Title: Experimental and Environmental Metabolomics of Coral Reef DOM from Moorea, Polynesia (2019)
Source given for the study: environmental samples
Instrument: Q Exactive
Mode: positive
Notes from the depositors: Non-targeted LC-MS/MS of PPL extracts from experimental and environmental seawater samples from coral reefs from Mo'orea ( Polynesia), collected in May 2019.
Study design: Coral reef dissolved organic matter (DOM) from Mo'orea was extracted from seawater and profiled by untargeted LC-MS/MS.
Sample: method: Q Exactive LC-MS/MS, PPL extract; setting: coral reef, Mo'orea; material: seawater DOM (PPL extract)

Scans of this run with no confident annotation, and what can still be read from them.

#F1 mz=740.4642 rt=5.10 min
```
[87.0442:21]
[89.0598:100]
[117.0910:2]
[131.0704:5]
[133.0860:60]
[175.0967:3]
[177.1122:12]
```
[M+NH4]+ of C32H66O17, probably HO-PEG16-OH, OCCOCCOCCOCCOCCOCCOCCOCCOCCOCCOCCOCCOCCOCCOCCOCCO. Likely class: Organooxygen compounds. Estimated probability 0.84.
Structure candidates for C32H66O17 [M+NH4]+, most likely first: HO-PEG16-OH, OCCOCCOCCOCCOCCOCCOCCOCCOCCOCCOCCOCCOCCOCCOCCOCCO (0.84) | other (0.16)
Peak assignments: 87.0442 = C4H7O2+ | 89.0598 = C4H9O2+ (*CCOCCO) | 131.0704 = C6H11O3+ | 133.0860 = C6H13O3+ (*CCOCCOCCO) | 177.1122 = C8H17O4+ (*CCOCCOCCOCCO)

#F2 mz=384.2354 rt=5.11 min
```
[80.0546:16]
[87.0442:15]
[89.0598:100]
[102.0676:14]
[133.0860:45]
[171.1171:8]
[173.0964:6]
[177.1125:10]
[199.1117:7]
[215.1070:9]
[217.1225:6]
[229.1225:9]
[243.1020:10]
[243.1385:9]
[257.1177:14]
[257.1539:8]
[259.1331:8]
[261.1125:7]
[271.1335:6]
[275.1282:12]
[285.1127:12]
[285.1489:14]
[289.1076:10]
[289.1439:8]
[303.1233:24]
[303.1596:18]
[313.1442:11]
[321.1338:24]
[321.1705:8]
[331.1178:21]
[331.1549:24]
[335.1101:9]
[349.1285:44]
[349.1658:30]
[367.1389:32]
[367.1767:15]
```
Fragments with one fitting formula: 171.1171 C13H15+, 133.0860 C6H13O3+, 89.0598 C4H9O2+, 87.0442 C4H7O2+.

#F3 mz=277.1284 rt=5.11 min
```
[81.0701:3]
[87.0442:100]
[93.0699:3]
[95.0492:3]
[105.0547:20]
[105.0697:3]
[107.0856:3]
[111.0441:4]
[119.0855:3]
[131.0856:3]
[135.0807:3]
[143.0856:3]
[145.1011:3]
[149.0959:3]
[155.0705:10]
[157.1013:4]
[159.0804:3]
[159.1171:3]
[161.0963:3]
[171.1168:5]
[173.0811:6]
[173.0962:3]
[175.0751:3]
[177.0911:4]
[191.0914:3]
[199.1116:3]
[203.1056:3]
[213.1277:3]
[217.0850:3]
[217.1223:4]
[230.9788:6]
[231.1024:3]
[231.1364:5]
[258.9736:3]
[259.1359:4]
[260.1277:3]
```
Tentatively 3R-[3R-(3R-Hydroxybutyryloxy)-butyryloxy)buteric acid, CC(O)CC(=O)OC(C)CC(=O)OC(C)CC(=O)O or a related isomer (C12H20O7, [M+H]+). Estimated probability 0.50.
Structure candidates, most likely first: 3R-[3R-(3R-Hydroxybutyryloxy)-butyryloxy)buteric acid, CC(O)CC(=O)OC(C)CC(=O)OC(C)CC(=O)O as [M+H]+ (0.43) | CC(O)CC(=O)OCC(O)C(O)COC(=O)CC(C)O as [M+H-H2O]+ (0.04) | other (0.53)
Peak assignments: 87.0442 = C4H7O2+ | 105.0547 = C4H9O3+ | 111.0441 = C6H7O2+ | 155.0705 = C8H11O3+ | 173.0811 = C8H13O4+

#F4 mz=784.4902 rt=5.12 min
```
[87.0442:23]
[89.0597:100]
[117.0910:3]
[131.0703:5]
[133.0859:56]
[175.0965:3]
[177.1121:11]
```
[M+NH4]+ of C34H70O18, probably HO-PEG17-OH, OCCOCCOCCOCCOCCOCCOCCOCCOCCOCCOCCOCCOCCOCCOCCOCCOCCO. Likely class: Organooxygen compounds. Estimated probability 0.87.
Structure candidates for C34H70O18 [M+NH4]+, most likely first: HO-PEG17-OH, OCCOCCOCCOCCOCCOCCOCCOCCOCCOCCOCCOCCOCCOCCOCCOCCOCCO (0.87) | other (0.13)
Peak assignments: 87.0442 = C4H7O2+ | 89.0597 = C4H9O2+ (*CCOCCO) | 131.0703 = C6H11O3+ | 133.0859 = C6H13O3+ (*CCOCCOCCO) | 177.1121 = C8H17O4+ (*CCOCCOCCOCCO)

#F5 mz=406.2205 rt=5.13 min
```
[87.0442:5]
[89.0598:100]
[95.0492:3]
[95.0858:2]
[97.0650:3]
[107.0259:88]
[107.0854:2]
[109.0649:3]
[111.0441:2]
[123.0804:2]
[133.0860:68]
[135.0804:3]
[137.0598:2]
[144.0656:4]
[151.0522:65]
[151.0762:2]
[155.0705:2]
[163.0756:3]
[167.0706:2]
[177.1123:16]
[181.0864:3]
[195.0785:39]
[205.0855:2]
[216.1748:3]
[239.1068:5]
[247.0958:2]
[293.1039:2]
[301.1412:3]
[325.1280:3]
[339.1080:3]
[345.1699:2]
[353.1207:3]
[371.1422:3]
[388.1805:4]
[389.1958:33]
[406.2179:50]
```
Fragments with one fitting formula: 133.0860 C6H13O3+, 89.0598 C4H9O2+.

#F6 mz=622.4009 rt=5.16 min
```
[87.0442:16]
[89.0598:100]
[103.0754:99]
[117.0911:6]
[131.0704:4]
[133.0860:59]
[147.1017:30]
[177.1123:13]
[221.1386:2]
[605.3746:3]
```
Tentatively COCCOCCOCCOCCOCCOCCOCCOCCOCCOCCOCCOCCOCCO (C27H56O14, [M+NH4]+). Likely class: Organooxygen compounds. Estimated probability 0.65.
Structure candidates for C27H56O14 [M+NH4]+, most likely first: COCCOCCOCCOCCOCCOCCOCCOCCOCCOCCOCCOCCOCCO (0.65) | other (0.35)
Peak assignments: 87.0442 = C4H7O2+ | 89.0598 = C4H9O2+ | 103.0754 = C5H11O2+ | 117.0911 = C6H13O2+ | 131.0704 = C6H11O3+ | 133.0860 = C6H13O3+ | 147.1017 = C7H15O3+ | 177.1123 = C8H17O4+

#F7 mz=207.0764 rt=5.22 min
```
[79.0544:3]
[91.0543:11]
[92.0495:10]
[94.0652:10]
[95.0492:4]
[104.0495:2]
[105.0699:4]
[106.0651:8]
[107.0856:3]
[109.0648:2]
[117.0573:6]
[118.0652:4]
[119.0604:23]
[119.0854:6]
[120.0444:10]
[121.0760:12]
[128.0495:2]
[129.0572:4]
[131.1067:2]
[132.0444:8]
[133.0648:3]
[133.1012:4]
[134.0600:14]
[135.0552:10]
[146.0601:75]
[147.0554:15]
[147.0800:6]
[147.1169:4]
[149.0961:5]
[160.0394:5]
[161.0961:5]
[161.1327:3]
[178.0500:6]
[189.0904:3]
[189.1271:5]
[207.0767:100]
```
Ion C10H11N2O3+, likely [M+H]+ of C10H10N2O3; structure open. Estimated probability 0.86.
Peak assignments: 79.0544 = C6H7+ | 91.0543 = C7H7+ | 92.0495 = C6H6N+ | 94.0652 = C6H8N+ | 95.0492 = C6H7O+ | 105.0699 = C8H9+ | 106.0651 = C7H8N+ | 118.0652 = C8H8N+ (C2H3NO3 lost) | 119.0604 = C7H7N2+ (C3H4O3 lost) | 119.0854 = C9H11+ (CN2O3 lost) | 120.0444 = C7H6NO+ (C3H5NO2 lost) | 121.0760 = C7H9N2+ (C3H2O3 lost) | 132.0444 = C8H6NO+ (C2H5NO2 lost) | 134.0600 = C8H8NO+ (C2H3NO2 lost) | 135.0552 = C7H7N2O+ (C3H4O2 lost) | 146.0601 = C9H8NO+ (CH3NO2 lost) | 147.0554 = C8H7N2O+ (C2H4O2 lost) | 160.0394 = C9H6NO2+ (CH5NO lost) | 178.0500 = C9H8NO3+ (CH3N lost) | 207.0767 = precursor

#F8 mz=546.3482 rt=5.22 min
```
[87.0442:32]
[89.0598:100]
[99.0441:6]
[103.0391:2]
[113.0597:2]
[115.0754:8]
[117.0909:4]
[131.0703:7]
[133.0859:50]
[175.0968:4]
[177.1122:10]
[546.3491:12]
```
Ion C24H52NO12+, likely [M+NH4]+ of C24H48O12; structure open. Likely class: Organooxygen compounds. Estimated probability 0.88.
Structure candidates, most likely first: C=COCCOCCOCCOCCOCCOCCOCCOCCOCCOCCOCCO as [M+NH4]+ (0.32) | C1COCCOCCOCCOCCOCCOCCOCCOCCOCCOCCOCCO1 as [M+NH4]+ (0.07) | NCCOCCOCCOCCOCCOCCOCCOCCOCCOCCOCCOCCO as [M+H]+ (0.05) | C=CCOCC(O)COCCOCCOCCOCCOCCOCCOCCOCCOCCO as [M+NH4]+ (in silico) (0.03) | other (0.53)
Peak assignments: 87.0442 = C4H7O2+ | 89.0598 = C4H9O2+ | 99.0441 = C5H7O2+ | 115.0754 = C6H11O2+ | 131.0703 = C6H11O3+ | 133.0859 = C6H13O3+ | 177.1122 = C8H17O4+ | 546.3491 = precursor

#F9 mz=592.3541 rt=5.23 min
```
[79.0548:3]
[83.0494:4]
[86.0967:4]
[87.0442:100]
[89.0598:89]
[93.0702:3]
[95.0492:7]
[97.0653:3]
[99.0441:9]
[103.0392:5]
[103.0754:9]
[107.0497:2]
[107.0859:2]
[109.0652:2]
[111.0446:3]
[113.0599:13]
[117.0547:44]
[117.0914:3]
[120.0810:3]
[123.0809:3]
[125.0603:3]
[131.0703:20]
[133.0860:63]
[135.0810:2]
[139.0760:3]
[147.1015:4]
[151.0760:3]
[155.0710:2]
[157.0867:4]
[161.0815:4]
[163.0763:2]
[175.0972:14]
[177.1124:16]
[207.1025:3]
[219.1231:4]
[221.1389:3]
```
Tentatively COC(=O)COCCOCCOCCOCCOCCOCCOCCOCCOCCOCCOCCO (C25H50O14, [M+NH4]+). Likely class: Carboxylic acids and derivatives. Estimated probability 0.67.
Structure candidates for C25H50O14 [M+NH4]+, most likely first: COC(=O)COCCOCCOCCOCCOCCOCCOCCOCCOCCOCCOCCO (0.67) | other (0.33)
Peak assignments: 83.0494 = C5H7O+ | 87.0442 = C4H7O2+ | 89.0598 = C4H9O2+ | 95.0492 = C6H7O+ | 99.0441 = C5H7O2+ | 103.0392 = C4H7O3+ | 103.0754 = C5H11O2+ | 113.0599 = C6H9O2+ | 117.0547 = C5H9O3+ | 131.0703 = C6H11O3+ | 133.0860 = C6H13O3+ | 161.0815 = C7H13O4+ | 175.0972 = C8H15O4+ | 177.1124 = C8H17O4+ | 219.1231 = C10H19O5+

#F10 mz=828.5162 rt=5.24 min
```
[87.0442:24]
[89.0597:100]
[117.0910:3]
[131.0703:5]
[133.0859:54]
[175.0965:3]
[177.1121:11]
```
[M+NH4]+ of C36H74O19, probably OCCOCCOCCOCCOCCOCCOCCOCCOCCOCCOCCOCCOCCOCCOCCOCCOCCOCCO. Likely class: Organooxygen compounds. Estimated probability 0.70.
Structure candidates for C36H74O19 [M+NH4]+, most likely first: OCCOCCOCCOCCOCCOCCOCCOCCOCCOCCOCCOCCOCCOCCOCCOCCOCCOCCO (0.70) | other (0.30)
Peak assignments: 87.0442 = C4H7O2+ | 89.0597 = C4H9O2+ (*CCOCCO) | 131.0703 = C6H11O3+ | 133.0859 = C6H13O3+ (*CCOCCOCCO) | 177.1121 = C8H17O4+ (*CCOCCOCCOCCO)

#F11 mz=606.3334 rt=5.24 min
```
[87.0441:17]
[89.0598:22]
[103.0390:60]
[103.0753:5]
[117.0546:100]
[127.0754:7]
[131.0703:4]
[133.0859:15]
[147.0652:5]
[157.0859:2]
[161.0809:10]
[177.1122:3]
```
[M+NH4]+ of C25H48O15, probably COC(=O)COCCOCCOCCOCCOCCOCCOCCOCCOCCOCCOCC(=O)O. Likely class: Carboxylic acids and derivatives. Estimated probability 0.71.
Structure candidates for C25H48O15 [M+NH4]+, most likely first: COC(=O)COCCOCCOCCOCCOCCOCCOCCOCCOCCOCCOCC(=O)O (0.71) | other (0.29)
Peak assignments: 87.0441 = C4H7O2+ | 89.0598 = C4H9O2+ | 103.0390 = C4H7O3+ | 103.0753 = C5H11O2+ | 117.0546 = C5H9O3+ (*CCOCC(=O)OC) | 127.0754 = C7H11O2+ | 131.0703 = C6H11O3+ | 133.0859 = C6H13O3+ | 147.0652 = C6H11O4+ | 161.0809 = C7H13O4+ (*CCOCCOCC(=O)OC)

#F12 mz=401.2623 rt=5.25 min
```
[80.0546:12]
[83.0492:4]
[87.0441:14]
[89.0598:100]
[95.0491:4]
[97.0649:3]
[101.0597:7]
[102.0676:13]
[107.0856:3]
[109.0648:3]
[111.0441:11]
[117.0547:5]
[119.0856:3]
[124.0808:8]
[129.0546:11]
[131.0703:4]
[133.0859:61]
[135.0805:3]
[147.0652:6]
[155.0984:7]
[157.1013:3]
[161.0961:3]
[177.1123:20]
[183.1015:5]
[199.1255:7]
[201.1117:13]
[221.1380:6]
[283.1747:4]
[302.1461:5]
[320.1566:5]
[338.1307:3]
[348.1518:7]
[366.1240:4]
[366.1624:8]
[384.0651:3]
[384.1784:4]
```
Fragments with one fitting formula: 147.0652 C6H11O4+, 133.0859 C6H13O3+, 129.0546 C6H9O3+, 117.0547 C5H9O3+, 111.0441 C6H7O2+, 101.0597 C5H9O2+, 89.0598 C4H9O2+, 87.0441 C4H7O2+.

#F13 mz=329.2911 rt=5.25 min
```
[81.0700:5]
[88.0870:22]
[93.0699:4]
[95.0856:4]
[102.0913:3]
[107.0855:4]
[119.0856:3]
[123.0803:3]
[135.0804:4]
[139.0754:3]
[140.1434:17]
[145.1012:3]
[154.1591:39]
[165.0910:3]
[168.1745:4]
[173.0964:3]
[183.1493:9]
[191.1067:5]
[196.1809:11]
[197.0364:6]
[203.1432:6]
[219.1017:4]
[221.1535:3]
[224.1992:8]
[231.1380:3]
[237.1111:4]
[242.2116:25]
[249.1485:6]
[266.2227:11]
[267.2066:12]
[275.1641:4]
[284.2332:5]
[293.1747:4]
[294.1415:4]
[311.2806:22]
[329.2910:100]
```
Neutral losses: H2O to 311.2806, C2H7N to 284.2332. Formula candidates: C17H37N4O2+, score 0.86. The first would be C17H36N4O2 as [M+H]+. Under C17H37N4O2+: assigned ions: 311.2806 C17H35N4O+, 284.2332 C15H30N3O2+, 266.2227 C15H28N3O+, 242.2116 C14H28NO2+, 196.1809 C11H22N3+, 183.1493 C10H19N2O+, 173.0964 C12H13O+, 168.1745 C11H22N+, 165.0910 C10H13O2+, 154.1591 C10H20N+, 145.1012 C11H13+, 140.1434 C9H18N+, 139.0754 C8H11O2+, 135.0804 C9H11O+, 123.0803 C8H11O+, 119.0856 C9H11+, 107.0855 C8H11+, 102.0913 C5H12NO+, 95.0856 C7H11+, 93.0699 C7H9+, 88.0870 C3H10N3+, 81.0700 C6H9+.

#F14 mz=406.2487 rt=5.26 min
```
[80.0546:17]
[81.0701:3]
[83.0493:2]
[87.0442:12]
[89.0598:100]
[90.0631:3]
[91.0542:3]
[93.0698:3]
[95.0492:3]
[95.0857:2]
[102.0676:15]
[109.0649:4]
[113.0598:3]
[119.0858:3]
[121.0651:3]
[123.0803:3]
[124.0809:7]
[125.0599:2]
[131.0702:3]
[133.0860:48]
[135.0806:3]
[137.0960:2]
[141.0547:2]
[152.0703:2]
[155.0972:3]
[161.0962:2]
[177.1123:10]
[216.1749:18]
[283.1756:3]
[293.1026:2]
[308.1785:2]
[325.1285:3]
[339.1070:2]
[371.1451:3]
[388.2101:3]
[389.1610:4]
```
Fragments with one fitting formula: 133.0860 C6H13O3+, 89.0598 C4H9O2+, 87.0442 C4H7O2+.

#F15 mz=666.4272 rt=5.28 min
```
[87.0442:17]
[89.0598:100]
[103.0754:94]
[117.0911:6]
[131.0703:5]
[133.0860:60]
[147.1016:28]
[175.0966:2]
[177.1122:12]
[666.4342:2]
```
[M+NH4]+ of C29H60O15, probably COCCOCCOCCOCCOCCOCCOCCOCCOCCOCCOCCOCCOCCOCCO. Likely class: Organooxygen compounds. Estimated probability 0.72.
Structure candidates for C29H60O15 [M+NH4]+, most likely first: COCCOCCOCCOCCOCCOCCOCCOCCOCCOCCOCCOCCOCCOCCO (0.72) | other (0.28)
Peak assignments: 87.0442 = C4H7O2+ | 89.0598 = C4H9O2+ | 103.0754 = C5H11O2+ (*CCOCCOC) | 117.0911 = C6H13O2+ | 131.0703 = C6H11O3+ | 133.0860 = C6H13O3+ | 147.1016 = C7H15O3+ (*CCOCCOCCOC) | 177.1122 = C8H17O4+ | 666.4342 = precursor

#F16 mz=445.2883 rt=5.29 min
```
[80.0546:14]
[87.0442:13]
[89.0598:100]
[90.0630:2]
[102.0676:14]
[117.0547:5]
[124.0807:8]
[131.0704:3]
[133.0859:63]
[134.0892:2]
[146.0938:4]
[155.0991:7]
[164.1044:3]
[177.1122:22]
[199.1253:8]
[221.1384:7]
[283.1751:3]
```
Fragments with one fitting formula: 133.0859 C6H13O3+, 89.0598 C4H9O2+, 87.0442 C4H7O2+.
